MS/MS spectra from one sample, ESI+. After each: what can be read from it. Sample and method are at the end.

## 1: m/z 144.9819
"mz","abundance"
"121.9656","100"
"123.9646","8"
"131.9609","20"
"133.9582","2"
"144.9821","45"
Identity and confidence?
Reads as inorganic or metal-containing ion. RT = 302 s

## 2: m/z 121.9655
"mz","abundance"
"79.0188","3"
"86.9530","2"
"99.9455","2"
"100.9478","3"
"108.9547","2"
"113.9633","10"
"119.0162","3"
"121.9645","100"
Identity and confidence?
Reads as inorganic or metal-containing ion. RT = 303 s

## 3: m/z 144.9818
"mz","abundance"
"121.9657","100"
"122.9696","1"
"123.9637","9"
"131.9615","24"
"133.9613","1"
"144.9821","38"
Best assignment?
Reads as inorganic or metal-containing ion. RT = 303 s

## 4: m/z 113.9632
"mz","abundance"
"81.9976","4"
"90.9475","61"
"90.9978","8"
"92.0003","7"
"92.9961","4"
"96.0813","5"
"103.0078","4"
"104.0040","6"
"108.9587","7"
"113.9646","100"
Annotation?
Reads as inorganic or metal-containing ion. A better scan would help confirm this. RT = 304 s

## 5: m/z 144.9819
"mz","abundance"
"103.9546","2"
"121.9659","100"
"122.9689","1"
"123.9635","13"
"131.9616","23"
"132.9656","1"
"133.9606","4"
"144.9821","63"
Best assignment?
Reads as inorganic or metal-containing ion. RT = 304 s

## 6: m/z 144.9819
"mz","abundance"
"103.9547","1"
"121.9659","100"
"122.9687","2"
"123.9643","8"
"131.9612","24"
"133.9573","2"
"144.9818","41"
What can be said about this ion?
Reads as inorganic or metal-containing ion. RT = 304 s

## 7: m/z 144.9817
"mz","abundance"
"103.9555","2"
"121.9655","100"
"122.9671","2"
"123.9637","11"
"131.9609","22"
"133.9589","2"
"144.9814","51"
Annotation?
Reads as inorganic or metal-containing ion. RT = 305 s

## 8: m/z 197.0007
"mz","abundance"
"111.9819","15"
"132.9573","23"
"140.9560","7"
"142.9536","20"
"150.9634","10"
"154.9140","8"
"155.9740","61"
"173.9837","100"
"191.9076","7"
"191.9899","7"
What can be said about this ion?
Reads as inorganic or metal-containing ion. RT = 306 s

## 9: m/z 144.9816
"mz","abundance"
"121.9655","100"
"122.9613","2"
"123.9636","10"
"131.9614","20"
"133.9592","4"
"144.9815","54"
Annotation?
Reads as inorganic or metal-containing ion. RT = 306 s

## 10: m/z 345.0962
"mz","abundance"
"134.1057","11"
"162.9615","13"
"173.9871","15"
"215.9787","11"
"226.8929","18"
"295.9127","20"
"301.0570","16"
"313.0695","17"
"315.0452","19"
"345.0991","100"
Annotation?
Composition C18H17O7+; not identified further. A better scan would help confirm this. Some main peaks are unassigned, so the spectrum may be mixed. RT = 307 s

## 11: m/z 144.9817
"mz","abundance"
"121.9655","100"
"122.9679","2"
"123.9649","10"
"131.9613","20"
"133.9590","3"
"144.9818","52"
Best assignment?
Reads as inorganic or metal-containing ion. RT = 307 s

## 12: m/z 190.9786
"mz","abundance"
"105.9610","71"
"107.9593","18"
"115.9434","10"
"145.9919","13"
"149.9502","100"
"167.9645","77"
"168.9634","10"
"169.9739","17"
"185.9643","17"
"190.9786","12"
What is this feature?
Reads as inorganic or metal-containing ion. RT = 308 s

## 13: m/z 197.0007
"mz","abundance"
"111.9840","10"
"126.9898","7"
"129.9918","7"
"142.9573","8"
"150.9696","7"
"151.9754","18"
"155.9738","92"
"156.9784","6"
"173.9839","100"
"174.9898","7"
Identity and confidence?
Reads as inorganic or metal-containing ion. RT = 309 s

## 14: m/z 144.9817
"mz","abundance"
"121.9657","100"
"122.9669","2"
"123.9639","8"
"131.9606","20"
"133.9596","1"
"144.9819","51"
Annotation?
Reads as inorganic or metal-containing ion. RT = 309 s

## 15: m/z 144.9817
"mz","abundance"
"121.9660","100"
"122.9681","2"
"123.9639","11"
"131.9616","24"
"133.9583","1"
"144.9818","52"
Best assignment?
Reads as inorganic or metal-containing ion. RT = 309 s

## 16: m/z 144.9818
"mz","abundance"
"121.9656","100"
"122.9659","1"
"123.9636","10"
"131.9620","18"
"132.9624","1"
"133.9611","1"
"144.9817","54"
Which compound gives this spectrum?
Reads as inorganic or metal-containing ion. RT = 310 s

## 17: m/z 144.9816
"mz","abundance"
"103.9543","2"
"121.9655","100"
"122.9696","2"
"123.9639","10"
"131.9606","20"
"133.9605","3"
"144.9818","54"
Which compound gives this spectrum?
Reads as inorganic or metal-containing ion. RT = 311 s

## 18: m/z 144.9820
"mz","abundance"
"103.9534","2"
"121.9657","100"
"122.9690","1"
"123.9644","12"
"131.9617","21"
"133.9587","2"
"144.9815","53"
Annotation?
Reads as inorganic or metal-containing ion. RT = 312 s

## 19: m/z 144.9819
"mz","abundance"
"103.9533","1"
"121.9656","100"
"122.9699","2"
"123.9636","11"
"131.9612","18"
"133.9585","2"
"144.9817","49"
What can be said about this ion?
Reads as inorganic or metal-containing ion. RT = 312 s

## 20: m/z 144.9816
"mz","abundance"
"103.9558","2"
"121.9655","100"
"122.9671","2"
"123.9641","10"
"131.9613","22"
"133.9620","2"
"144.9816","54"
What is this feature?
Reads as inorganic or metal-containing ion. RT = 313 s

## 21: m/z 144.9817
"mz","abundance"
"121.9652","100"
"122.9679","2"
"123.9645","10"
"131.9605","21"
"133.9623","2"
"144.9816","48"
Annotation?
Reads as inorganic or metal-containing ion. RT = 314 s

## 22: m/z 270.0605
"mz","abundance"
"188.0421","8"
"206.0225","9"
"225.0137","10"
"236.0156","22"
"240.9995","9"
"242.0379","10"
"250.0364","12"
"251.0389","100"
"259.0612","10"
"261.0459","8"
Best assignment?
Formula candidates: C15H12NO2S+, score 0.26. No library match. RT = 316 s

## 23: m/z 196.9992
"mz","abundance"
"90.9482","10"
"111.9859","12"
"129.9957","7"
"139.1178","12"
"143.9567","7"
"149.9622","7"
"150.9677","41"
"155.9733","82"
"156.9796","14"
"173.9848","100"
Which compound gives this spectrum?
Reads as inorganic or metal-containing ion. RT = 317 s

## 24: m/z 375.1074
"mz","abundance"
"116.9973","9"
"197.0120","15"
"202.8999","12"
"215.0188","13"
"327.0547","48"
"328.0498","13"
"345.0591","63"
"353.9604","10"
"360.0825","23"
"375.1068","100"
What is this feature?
Ion C19H19O8+, likely [M+H]+ of C19H18O8; structure open. RT = 318 s

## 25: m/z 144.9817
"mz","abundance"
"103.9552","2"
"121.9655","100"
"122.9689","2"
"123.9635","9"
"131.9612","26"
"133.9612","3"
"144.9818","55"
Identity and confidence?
Reads as inorganic or metal-containing ion. RT = 319 s

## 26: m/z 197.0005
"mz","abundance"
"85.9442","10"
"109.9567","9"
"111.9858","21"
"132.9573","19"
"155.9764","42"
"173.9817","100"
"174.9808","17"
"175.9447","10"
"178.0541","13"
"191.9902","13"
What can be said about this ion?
Reads as inorganic or metal-containing ion. RT = 319 s

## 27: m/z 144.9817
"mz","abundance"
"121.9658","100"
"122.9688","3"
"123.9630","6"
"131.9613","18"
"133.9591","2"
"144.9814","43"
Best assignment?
Reads as inorganic or metal-containing ion. RT = 319 s

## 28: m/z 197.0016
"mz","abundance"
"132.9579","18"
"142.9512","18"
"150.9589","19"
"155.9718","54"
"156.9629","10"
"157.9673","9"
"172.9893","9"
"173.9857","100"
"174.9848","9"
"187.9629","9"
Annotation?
Reads as inorganic or metal-containing ion. RT = 320 s

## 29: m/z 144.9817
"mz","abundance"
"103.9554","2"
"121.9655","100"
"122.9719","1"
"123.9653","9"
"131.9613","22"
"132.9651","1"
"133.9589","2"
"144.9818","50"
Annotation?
Reads as inorganic or metal-containing ion. RT = 320 s

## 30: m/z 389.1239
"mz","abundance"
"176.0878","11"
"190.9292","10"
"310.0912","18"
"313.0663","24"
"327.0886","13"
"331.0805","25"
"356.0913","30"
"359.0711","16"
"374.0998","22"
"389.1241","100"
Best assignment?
Tentative composition C20H21O8+. RT = 322 s

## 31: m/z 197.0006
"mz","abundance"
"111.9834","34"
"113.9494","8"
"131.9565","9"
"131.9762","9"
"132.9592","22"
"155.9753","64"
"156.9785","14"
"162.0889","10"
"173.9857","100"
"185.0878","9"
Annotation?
Reads as inorganic or metal-containing ion. RT = 323 s

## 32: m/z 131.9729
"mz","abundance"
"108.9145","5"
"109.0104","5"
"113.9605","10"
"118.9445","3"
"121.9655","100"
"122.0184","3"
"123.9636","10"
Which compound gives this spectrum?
Reads as inorganic or metal-containing ion. RT = 324 s

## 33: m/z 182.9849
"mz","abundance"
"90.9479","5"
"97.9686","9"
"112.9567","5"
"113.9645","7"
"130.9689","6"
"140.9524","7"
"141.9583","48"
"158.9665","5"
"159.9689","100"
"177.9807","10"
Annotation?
Reads as inorganic or metal-containing ion. RT = 324 s

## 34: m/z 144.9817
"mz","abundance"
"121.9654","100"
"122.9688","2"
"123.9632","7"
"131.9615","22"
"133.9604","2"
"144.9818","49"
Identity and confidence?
Reads as inorganic or metal-containing ion. RT = 325 s

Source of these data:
Organism or sample type: Citrus sinensis
Acquired on: maXis 4G
Extract: ethanol
Material: leaf
Strain: Valencia orange
Dataset: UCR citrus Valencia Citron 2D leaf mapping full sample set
